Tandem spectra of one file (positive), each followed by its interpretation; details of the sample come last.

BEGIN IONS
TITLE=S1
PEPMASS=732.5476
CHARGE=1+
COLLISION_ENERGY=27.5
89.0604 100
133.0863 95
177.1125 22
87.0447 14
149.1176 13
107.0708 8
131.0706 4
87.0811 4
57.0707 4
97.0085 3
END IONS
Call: Tentatively CCCCCCCCCCCCOCCOCCOCCOCCOCCOCCOCCOCCOCCOCCOCCOCCO or a related isomer (C36H74O13, [M+NH4]+). (p = 0.50). tR 122 s.
Candidates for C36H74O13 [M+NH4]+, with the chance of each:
- 0.50 CCCCCCCCCCCCOCCOCCOCCOCCOCCOCCOCCOCCOCCOCCOCCOCCO
- 0.50 none of these

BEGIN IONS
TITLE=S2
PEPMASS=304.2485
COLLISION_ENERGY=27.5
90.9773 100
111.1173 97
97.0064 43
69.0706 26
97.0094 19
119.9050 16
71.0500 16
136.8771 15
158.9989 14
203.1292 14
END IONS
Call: Tentative composition C16H34NO4+. This scan alone may not settle the call. tR 123 s.

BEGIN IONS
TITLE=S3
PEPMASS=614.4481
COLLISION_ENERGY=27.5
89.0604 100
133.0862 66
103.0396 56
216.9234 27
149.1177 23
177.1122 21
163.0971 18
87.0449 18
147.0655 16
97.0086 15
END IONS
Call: Ion C30H64NO11+, likely [M+NH4]+ of C30H60O11; structure open. (p = 0.86). tR 123 s.
Candidates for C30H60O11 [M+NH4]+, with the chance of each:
- 0.24 CCCCCCCCCCCCOCCOCCOCCOCCOCCOCCOCCOCCOCC(=O)O
- 0.19 CCCCCCCCOCCOCCOCCOCCOCCOCCOCCOCCOCC(=O)OC(C)(C)C
- 0.57 none of these

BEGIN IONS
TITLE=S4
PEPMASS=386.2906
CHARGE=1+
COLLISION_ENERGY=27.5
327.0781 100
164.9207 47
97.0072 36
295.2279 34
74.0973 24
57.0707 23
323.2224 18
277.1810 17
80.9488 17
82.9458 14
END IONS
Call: Mass differences fit C3H9NO2 to 295.2279. Tentative composition C21H40NO5+. Another ion of the same compound would help confirm this. Much of the strong signal is not assigned to this ion. tR 124 s.

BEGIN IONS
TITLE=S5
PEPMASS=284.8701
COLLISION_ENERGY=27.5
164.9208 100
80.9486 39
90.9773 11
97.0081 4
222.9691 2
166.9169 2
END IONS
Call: Likely inorganic or metal-containing ion. (p = 0.80) The spectrum may be mixed. tR 124 s.

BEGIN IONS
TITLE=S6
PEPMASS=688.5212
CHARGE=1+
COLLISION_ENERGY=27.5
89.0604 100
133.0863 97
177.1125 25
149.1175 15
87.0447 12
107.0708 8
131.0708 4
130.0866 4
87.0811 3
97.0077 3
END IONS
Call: Ion C34H74NO12+, likely [M+NH4]+ of C34H70O12; structure open. (p = 0.86). tR 124 s.
Candidates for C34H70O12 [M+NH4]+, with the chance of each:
- 0.36 CCCCCCCCCCCCOCCOCCOCCOCCOCCOCCOCCOCCOCCOCCOCCO
- 0.04 CCCCCCCCCCC(C)OCCOCCOCCOCCOCCOCCOCCOCCOCCOCCOCCO (in silico)
- 0.60 none of these

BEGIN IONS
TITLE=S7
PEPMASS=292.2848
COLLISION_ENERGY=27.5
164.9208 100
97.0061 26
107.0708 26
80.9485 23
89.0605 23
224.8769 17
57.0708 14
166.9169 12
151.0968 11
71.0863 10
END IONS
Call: Tentative composition C16H38NO3+. Much of the strong signal is not assigned to this ion. tR 125 s.

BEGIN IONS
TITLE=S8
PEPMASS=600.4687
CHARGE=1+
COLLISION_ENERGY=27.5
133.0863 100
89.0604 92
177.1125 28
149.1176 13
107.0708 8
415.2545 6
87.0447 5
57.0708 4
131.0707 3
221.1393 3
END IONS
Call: [M+NH4]+ of C30H62O10; probably Polidocanol, CCCCCCCCCCCCOCCOCCOCCOCCOCCOCCOCCOCCOCCO or a near isomer. (p = 0.86). tR 127 s.
Candidates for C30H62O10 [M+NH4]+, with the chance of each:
- 0.86 Polidocanol, CCCCCCCCCCCCOCCOCCOCCOCCOCCOCCOCCOCCOCCO
- 0.14 none of these

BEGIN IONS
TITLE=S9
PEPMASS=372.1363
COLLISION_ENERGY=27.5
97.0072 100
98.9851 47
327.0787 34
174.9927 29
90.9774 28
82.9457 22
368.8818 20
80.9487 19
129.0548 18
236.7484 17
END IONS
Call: Mass differences fit C2H7N to 327.0787. By mass alone: 129.0548 C6H9O3+. The spectrum may be mixed. tR 128 s.

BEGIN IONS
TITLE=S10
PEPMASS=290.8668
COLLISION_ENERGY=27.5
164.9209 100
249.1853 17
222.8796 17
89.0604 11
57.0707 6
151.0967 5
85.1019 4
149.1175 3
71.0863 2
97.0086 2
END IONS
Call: Likely inorganic or metal-containing ion. (p = 0.80) The spectrum may be mixed. tR 129 s.

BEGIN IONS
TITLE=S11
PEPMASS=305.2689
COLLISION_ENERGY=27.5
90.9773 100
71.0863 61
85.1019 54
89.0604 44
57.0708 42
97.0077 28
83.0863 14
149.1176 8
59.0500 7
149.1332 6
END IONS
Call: Ion C17H37O4+, likely [M+H]+ of C17H36O4; structure open. (p = 0.98) The spectrum may be mixed. tR 129 s.
Candidates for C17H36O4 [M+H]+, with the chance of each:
- 0.30 2-[2-(2-undecoxyethoxy)ethoxy]ethanol, CCCCCCCCCCCOCCOCCOCCO
- 0.70 none of these

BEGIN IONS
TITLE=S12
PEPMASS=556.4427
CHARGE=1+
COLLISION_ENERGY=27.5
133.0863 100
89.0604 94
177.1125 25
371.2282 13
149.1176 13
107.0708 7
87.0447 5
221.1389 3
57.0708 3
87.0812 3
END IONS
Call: Tentatively Octaethylene glycol monododecyl ether, CCCCCCCCCCCCOCCOCCOCCOCCOCCOCCOCCOCCO or a related isomer (C28H58O9, [M+NH4]+). Class: Organooxygen compounds. (p = 0.70). tR 130 s.
Candidates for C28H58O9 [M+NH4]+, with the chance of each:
- 0.70 Octaethylene glycol monododecyl ether, CCCCCCCCCCCCOCCOCCOCCOCCOCCOCCOCCOCCO
- 0.30 none of these

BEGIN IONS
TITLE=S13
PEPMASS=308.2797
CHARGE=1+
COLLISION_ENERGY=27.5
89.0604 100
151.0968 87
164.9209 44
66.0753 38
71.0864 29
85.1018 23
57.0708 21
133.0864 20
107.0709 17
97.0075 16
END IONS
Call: Tentatively 2-[2-(2-decoxyethoxy)ethoxy]ethanol, CCCCCCCCCCOCCOCCOCCO or a related isomer (C16H34O4, [M+NH4]+). (p = 0.51). tR 130 s.
Candidates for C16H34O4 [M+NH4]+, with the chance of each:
- 0.39 2-[2-(2-decoxyethoxy)ethoxy]ethanol, CCCCCCCCCCOCCOCCOCCO
- 0.18 2-[2-(2-decan-2-yloxyethoxy)ethoxy]ethanol, CCCCCCCCC(C)OCCOCCOCCO
- 0.43 none of these

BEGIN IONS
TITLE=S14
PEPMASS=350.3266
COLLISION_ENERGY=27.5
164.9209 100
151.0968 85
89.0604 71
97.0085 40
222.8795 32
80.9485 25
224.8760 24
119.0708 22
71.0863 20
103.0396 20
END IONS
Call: Ion C19H44NO4+, likely [M+NH4]+ of C19H40O4; structure open. Much of the strong signal is not assigned to this ion. tR 130 s.

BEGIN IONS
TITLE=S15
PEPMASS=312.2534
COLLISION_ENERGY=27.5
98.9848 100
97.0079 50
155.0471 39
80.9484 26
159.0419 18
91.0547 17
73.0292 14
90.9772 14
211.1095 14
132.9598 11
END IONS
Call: Tentative composition C18H34NO3+. The call may need more than this one scan. The spectrum may be mixed. tR 130 s.

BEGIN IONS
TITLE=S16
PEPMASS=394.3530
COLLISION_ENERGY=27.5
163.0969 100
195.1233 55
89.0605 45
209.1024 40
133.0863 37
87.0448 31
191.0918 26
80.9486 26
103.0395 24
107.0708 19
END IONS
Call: Tentative composition C21H48NO5+. (p = 0.66) The spectrum may be mixed. tR 131 s.
Candidates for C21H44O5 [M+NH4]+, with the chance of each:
- 0.18 2-[2-[2-(2-tridecoxyethoxy)ethoxy]ethoxy]ethanol, CCCCCCCCCCCCCOCCOCCOCCOCCO
- 0.82 none of these

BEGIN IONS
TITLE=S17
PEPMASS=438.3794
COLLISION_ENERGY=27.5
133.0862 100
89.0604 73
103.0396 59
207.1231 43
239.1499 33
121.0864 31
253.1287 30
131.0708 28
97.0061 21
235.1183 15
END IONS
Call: Ion C23H52NO6+, likely [M+NH4]+ of C23H48O6; structure open. This scan alone may not settle the call. (p = 0.88) The spectrum may be mixed. tR 131 s.
Candidates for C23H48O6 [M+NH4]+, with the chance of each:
- 0.25 2-[2-[2-[2-(2-tridecoxyethoxy)ethoxy]ethoxy]ethoxy]ethanol, CCCCCCCCCCCCCOCCOCCOCCOCCOCCO
- 0.04 CCCCCCCCCCCC(C)OCCOCCOCCOCCOCCO (in silico)
- 0.71 none of these

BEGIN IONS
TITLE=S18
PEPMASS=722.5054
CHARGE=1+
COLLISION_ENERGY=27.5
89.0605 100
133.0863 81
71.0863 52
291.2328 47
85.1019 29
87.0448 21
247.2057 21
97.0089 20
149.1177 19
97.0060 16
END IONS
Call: [M+NH4]+ of C37H68O12; best candidate, uncertain: CCCCCCCCCc1ccc(OCCOCCOCCOCCOCCOCCOCCOCCOCCOCCOCCO)cc1. (p = 0.68). tR 131 s.
Candidates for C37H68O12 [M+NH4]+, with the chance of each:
- 0.68 CCCCCCCCCc1ccc(OCCOCCOCCOCCOCCOCCOCCOCCOCCOCCOCCO)cc1
- 0.32 none of these

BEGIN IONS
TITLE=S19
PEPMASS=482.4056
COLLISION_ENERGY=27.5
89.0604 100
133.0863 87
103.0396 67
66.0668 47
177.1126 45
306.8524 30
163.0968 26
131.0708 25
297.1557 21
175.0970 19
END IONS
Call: Tentative composition C25H56NO7+. (p = 0.56) The spectrum may be mixed. tR 132 s.
Candidates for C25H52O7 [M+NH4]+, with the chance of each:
- 0.26 CCCCCCCCCCCCCOCCOCCOCCOCCOCCOCCO
- 0.03 CCCCCCCCCCCC(C)OCCOCCOCCOCCOCCOCCO (in silico)
- 0.71 none of these

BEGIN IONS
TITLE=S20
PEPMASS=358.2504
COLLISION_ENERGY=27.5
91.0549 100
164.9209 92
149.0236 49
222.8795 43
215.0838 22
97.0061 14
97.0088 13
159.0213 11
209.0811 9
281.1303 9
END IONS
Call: By mass alone: 91.0549 C7H7+. Possible markers: 91.0549 (benzyl or tropylium). The spectrum may be mixed. tR 132 s.

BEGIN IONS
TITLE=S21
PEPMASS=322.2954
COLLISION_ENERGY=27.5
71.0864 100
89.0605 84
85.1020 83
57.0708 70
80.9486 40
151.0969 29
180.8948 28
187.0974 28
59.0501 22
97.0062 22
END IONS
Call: Ion C17H40NO4+, likely [M+NH4]+ of C17H36O4; structure open. (p = 0.81) The spectrum may be mixed. tR 133 s.
Candidates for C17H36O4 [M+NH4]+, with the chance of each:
- 0.24 2-[2-(2-undecoxyethoxy)ethoxy]ethanol, CCCCCCCCCCCOCCOCCOCCO
- 0.09 2-[2-[2-(4-methyldecoxy)ethoxy]ethoxy]ethanol, CCCCCCC(C)CCCOCCOCCOCCO
- 0.05 2-[2-[2-(8-methyldecoxy)ethoxy]ethoxy]ethanol, CCC(C)CCCCCCCOCCOCCOCCO
- 0.04 2-[2-[2-(3-methyldecoxy)ethoxy]ethoxy]ethanol, CCCCCCCC(C)CCOCCOCCOCCO
- 0.58 none of these

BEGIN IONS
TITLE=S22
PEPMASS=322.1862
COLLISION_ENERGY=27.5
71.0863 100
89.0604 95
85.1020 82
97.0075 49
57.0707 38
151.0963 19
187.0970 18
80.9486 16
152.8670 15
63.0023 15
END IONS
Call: Tentative composition C14H28NO7+. (p = 0.51) The spectrum may be mixed. tR 134 s.

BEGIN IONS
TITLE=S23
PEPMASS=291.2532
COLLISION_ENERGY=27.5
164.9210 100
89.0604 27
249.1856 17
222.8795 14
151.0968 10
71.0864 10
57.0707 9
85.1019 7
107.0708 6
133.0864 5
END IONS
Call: Ion formula C16H35O4+; adduct and structure open. Much of the strong signal is not assigned to this ion. The spectrum may be mixed. tR 134 s.

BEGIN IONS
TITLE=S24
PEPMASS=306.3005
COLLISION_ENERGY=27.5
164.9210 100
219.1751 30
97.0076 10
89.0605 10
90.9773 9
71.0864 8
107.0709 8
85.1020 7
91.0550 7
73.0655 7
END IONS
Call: Ion C17H40NO3+, likely [M+NH4]+ of C17H36O3; structure open. Much of the strong signal is not assigned to this ion. tR 134 s.

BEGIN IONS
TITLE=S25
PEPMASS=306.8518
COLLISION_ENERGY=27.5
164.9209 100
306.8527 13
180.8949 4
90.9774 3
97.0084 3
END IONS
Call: Likely inorganic or metal-containing ion. (p = 0.80). tR 134 s.

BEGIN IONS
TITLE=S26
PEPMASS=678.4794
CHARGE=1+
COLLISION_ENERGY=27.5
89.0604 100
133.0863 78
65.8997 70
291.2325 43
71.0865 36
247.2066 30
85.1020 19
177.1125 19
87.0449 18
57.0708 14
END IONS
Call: Tentatively CC(C)CCCCCCc1ccc(OCCOCCOCCOCCOCCOCCOCCOCCOCCOCCO)cc1 or a related isomer (C35H64O11, [M+NH4]+). Class: Phenol ethers. (p = 0.52). tR 135 s.
Candidates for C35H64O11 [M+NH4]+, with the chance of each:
- 0.29 CCCCCCCCCc1ccc(OCCOCCOCCOCCOCCOCCOCCOCCOCCOCCO)cc1
- 0.14 CCCCCCC(C)(C)c1ccc(OCCOCCOCCOCCOCCOCCOCCOCCOCCOCCO)cc1
- 0.06 CC(C)C(C)CC(C)(C)c1ccc(OCCOCCOCCOCCOCCOCCOCCOCCOCCOCCO)cc1
- 0.03 CC(C)CCCCCCc1ccc(OCCOCCOCCOCCOCCOCCOCCOCCOCCOCCO)cc1
- 0.48 none of these

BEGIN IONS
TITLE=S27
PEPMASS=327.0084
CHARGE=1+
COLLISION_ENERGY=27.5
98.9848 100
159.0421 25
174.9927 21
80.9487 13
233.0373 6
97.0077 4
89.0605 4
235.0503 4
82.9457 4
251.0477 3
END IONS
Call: Tentative composition C9H19Cl3O4P+. The spectrum may be mixed. tR 136 s.

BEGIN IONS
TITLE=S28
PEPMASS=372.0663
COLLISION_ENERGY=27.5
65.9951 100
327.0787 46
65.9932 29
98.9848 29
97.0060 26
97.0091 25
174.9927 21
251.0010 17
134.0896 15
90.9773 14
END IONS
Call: Likely inorganic or metal-containing ion. This scan alone may not settle the call. (p = 0.78) The spectrum may be mixed. tR 136 s.

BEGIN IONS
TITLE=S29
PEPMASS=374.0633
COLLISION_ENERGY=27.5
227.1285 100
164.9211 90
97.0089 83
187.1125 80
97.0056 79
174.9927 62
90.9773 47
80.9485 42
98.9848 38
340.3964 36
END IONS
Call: Likely inorganic or metal-containing ion. This scan alone may not settle the call. (p = 0.78) The spectrum may be mixed. tR 136 s.

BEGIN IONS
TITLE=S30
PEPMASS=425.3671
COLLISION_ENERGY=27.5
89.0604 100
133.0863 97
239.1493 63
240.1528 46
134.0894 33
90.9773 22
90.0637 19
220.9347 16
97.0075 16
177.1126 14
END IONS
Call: Tentatively Laureth-5, CCCCCCCCCCCCOCCOCCOCCOCCOCCO or a related isomer (C22H46O6, [M+NH4]+). The selected precursor is its M+1 isotope peak. (p = 0.55). tR 137 s.

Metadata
Mass spectrometer: Thermo Q Exactive Orbitrap
Sample: method: ACN phase; reversed phase C18; positive mode; run type: blank
Project: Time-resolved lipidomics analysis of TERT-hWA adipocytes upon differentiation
